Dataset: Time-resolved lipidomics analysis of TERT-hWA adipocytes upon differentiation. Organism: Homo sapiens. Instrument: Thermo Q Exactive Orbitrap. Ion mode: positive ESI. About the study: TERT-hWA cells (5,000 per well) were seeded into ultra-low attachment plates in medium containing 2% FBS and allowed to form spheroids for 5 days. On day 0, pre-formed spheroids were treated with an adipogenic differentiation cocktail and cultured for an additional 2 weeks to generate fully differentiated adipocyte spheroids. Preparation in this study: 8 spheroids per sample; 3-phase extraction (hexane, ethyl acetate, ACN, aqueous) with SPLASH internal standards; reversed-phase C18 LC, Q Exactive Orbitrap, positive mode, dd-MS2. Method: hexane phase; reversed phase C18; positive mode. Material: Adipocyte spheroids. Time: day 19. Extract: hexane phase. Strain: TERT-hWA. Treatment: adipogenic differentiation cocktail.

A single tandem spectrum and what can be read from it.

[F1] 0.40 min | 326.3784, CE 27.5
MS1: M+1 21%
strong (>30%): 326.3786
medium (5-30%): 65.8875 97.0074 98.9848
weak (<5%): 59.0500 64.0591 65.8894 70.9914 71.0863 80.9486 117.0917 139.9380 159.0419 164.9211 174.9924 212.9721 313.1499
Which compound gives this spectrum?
Ion formula probably C22H48N+. This spectrum alone may not be enough to confirm it.
